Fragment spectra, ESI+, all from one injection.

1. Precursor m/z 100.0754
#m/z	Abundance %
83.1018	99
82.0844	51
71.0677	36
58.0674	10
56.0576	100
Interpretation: Ion formula probably C5H10NO+. Much of the strong signal is not assigned to this ion. tR 8.7 min.

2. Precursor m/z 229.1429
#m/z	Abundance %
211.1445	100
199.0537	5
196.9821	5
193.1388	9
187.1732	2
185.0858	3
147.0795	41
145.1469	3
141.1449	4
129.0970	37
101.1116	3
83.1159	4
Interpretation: Ion formula probably C12H21O4+. A better scan would help confirm this. Much of the strong signal is not assigned to this ion. tR 8.7 min.

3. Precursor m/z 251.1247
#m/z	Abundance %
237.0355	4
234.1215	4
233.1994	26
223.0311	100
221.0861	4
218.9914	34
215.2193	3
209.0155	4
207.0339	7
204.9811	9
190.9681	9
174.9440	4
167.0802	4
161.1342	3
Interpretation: Ion formula probably C12H20NaO4+. This ion alone may not settle the call. Much of the strong signal is not assigned to this ion. tR 8.7 min.

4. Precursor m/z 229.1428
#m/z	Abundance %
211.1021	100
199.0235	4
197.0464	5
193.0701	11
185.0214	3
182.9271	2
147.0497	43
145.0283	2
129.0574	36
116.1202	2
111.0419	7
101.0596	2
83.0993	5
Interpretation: Ion formula probably C12H21O4+. A better scan would help confirm this. Much of the strong signal is not assigned to this ion. tR 8.7 min.

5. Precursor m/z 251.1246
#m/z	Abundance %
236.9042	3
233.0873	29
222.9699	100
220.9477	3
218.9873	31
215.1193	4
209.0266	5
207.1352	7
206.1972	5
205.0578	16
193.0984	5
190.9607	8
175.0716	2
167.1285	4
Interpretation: Ion formula probably C12H20NaO4+. This ion alone may not settle the call. Much of the strong signal is not assigned to this ion. tR 8.8 min.

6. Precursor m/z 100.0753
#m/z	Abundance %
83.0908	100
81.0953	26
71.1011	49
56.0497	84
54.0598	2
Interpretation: Ion formula probably C5H10NO+. Much of the strong signal is not assigned to this ion. tR 8.8 min.

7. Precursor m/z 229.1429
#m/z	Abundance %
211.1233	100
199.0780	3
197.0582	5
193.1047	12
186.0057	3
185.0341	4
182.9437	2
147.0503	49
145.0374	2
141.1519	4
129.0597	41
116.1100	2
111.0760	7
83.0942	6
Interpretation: Ion formula probably C12H21O4+. A better scan would help confirm this. Much of the strong signal is not assigned to this ion. tR 8.8 min.

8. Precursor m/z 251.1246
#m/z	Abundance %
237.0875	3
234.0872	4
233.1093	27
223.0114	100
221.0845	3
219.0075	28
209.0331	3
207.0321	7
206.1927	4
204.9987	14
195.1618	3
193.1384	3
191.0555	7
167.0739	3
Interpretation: Ion formula probably C12H20NaO4+. This ion alone may not settle the call. Much of the strong signal is not assigned to this ion. tR 8.8 min.

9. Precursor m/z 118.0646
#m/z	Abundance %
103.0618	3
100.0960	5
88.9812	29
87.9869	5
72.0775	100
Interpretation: Ion formula probably C8H8N+. A better scan would help confirm this. Much of the strong signal is not assigned to this ion. tR 8.9 min.

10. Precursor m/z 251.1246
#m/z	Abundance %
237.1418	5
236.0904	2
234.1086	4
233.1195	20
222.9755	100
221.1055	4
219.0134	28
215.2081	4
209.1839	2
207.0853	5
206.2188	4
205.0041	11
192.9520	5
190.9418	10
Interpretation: Ion formula C12H20NaO4+; adduct and structure open. This ion alone may not settle the call. Much of the strong signal is not assigned to this ion. tR 9.1 min.

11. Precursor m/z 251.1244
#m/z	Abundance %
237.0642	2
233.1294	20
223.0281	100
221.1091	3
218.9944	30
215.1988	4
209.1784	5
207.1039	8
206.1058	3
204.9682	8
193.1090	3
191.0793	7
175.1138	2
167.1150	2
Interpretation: Ion formula probably C12H20NaO4+. This ion alone may not settle the call. Much of the strong signal is not assigned to this ion. tR 9.1 min.

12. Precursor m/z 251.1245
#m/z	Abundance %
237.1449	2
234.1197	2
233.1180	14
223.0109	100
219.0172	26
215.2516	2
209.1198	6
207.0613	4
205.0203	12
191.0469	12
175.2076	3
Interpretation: Ion formula probably C12H20NaO4+. This ion alone may not settle the call. Much of the strong signal is not assigned to this ion. tR 9.1 min.

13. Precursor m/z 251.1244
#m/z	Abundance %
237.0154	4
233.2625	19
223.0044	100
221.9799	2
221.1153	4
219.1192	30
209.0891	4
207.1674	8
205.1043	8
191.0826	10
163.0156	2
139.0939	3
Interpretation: Ion formula probably C12H20NaO4+. This ion alone may not settle the call. Much of the strong signal is not assigned to this ion. tR 9.1 min.

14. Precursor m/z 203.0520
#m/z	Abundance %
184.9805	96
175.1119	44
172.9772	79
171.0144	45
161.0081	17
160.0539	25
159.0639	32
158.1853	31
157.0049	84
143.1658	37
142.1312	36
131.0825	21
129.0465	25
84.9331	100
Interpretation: Ion formula probably C7H8N4NaO2+. This ion alone may not settle the call. Much of the strong signal is not assigned to this ion. tR 9.1 min.

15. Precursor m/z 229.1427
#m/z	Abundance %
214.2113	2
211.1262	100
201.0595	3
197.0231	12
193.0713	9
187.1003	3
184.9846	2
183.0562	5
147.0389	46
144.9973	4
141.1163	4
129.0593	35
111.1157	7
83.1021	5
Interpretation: Ion formula probably C12H21O4+. A better scan would help confirm this. Much of the strong signal is not assigned to this ion. tR 9.1 min.

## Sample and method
Source: Homo sapiens
Mass spectrometer: LTQ Orbitrap Velos (Thermo Scientific)
Preparation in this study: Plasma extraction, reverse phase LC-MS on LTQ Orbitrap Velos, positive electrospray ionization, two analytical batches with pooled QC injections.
Run details: material: maternal plasma
Data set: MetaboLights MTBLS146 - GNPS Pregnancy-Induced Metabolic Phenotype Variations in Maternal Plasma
